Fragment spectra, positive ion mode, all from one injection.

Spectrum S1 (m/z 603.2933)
**VS (over 50%)** 155.0103 [C3H8O5P+],287.2378 [C20H31O+]
**S (20 to 50%)** 98.9856 [H4O4P+],133.1013 [C10H13+],203.1789,269.2271 [C20H29+],361.2735
**M (5 to 20%)** 93.0708 [C7H9+],105.0703 [C8H9+],119.0856 [C9H11+],121.1019 [C9H13+],131.0860 [C10H11+],135.1179 [C10H15+],145.1005,147.1168 [C11H15+],149.0957,157.1027 [C12H13+],161.1329 [C12H17+],171.1172 [C13H15+],175.1482 [C13H19+],185.1325 [C14H17+],189.1636,199.1485 [C15H19+],245.2264,259.2410,270.2297,288.2409,317.0638 [C9H18O10P+]
Call: Best ion formula, uncertain: C29H48O11P+. (p = 0.69). Retention 392 s.

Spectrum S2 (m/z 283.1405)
**VS (over 50%)** 137.0461 [C5H5N4O+],153.0404
**S (20 to 50%)** 109.0765 [C6H9N2+],126.1030 [C6H12N3+],150.0596,170.0925 [C7H12N3O2+]
**M (5 to 20%)** 95.0605 [C5H7N2+],96.0689,97.0761 [C5H9N2+],104.0536,110.0376,110.0720 [C5H8N3+],124.0865 [C6H10N3+],130.0514 [C5H8NO3+],133.0314,135.0558 [C7H7N2O+],153.0662 [C7H9N2O2+],154.0235,154.0450,162.1040 [C9H12N3+],168.1126,180.1146 [C9H14N3O+],193.0051,197.1407 [C9H17N4O+ (loss of C3H2O3)],224.1022,245.0184,283.1411 [C12H19N4O4+ precursor]
**W (up to 5%)** 102.0585
Call: Likely formula C12H18N4O4 ([M+H]+, ion C12H19N4O4+). (p = 0.78). Retention 19 s.
Candidates for C12H18N4O4 [M+H]+, with the chance of each: 0.12 CC(=O)NCCC(=O)NC(Cc1cncn1C)C(=O)O (in silico) | 0.06 Cn1cncc1CC(NC(=O)CCCNC=O)C(=O)O (in silico) | 0.82 other

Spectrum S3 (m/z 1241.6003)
**VS (over 50%)** 361.2746 [C23H37O3+]
**S (20 to 50%)** 362.2779
**M (5 to 20%)** 155.0104 [C3H8O5P+],203.1815,269.2264,287.2370,317.0640 [C9H18O10P+],335.0748 [C9H20O11P+],603.2919,622.0278
**W (up to 5%)** 173.0214,189.1645,245.2267,259.2440,261.0358,288.2430,363.2799,441.2385,604.2941,621.2990
Call: Best ion formula, uncertain: C58H99O24P2+. Class: Glycerophospholipids. (p = 0.83). Retention 393 s.

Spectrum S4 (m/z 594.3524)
**VS (over 50%)** 535.2803 [C27H45NaO7P+ (loss of C3H9N)]
**S (20 to 50%)** 536.2837
**M (5 to 20%)** 104.1075 [C5H14NO+],146.9822 [C2H5NaO4P+],389.3055,594.3510 [C30H54NNaO7P+ precursor]
**W (up to 5%)** 86.0967,491.2537,537.2850
Call: Tentatively the lipid LPC 22:4 (C30H54NO7P, [M+Na]+). (p = 0.53). Retention 437 s.

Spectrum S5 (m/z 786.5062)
**VS (over 50%)** 164.0090 [C2H8NNaO4P+],184.0746,645.4880 [C41H66NaO4+]
**S (20 to 50%)** 623.5056,646.4882,743.4559 [C40H67NNaO8P+•],786.5036 [C43H74NNaO8P+ precursor]
**M (5 to 20%)** 86.0984,120.9676,337.2751 [C21H37O3+],439.2276 [C23H36O6P+],599.5497,605.5540 [C39H73O4+],624.5048,625.5237 [C41H69O4+],647.4948,649.5208 [C41H70NaO4+],744.4622 [C40H68NNaO8P+ (loss of C3H6)],784.4857
**W (up to 5%)** 185.0716,226.9507,463.2162,606.5436,648.5051,650.5131 [C40H69NNaO4+],663.4869,782.6267,783.4827
Call: Ion formula C43H74NNaO8P+; adduct and structure open. Class: Glycerophospholipids. (p = 0.98). Retention 788 s.

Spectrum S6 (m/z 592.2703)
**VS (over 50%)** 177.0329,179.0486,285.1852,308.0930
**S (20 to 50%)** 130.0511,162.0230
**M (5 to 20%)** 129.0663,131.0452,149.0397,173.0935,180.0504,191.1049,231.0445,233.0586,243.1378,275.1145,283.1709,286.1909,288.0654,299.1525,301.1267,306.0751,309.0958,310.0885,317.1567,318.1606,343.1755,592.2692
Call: Low-mass fragments fit 130.0511 C5H8NO3+, 129.0663 C5H9N2O2+. Retention 313 s.

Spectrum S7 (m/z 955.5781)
**VS (over 50%)** 337.2743 [C21H37O3+],478.2924
**S (20 to 50%)** 338.2784,460.2805,479.2950
**M (5 to 20%)** 306.2783,417.2404
**W (up to 5%)** 198.0498,216.0635 [C5H15NO6P+],263.2370,339.2766,461.2824,480.3018 [C23H48NO5P2+]
Call: Best ion formula, uncertain: C46H89N2O14P2+. Class: Glycerophospholipids. (p = 0.82). Retention 406 s.

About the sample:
Source given for the study: food metagenome
Mass spectrometer: maXis
Sample metadata: extract: ethanol; method: C18 reversed-phase UHPLC, maXis Impact, positive mode; material: turkey
Data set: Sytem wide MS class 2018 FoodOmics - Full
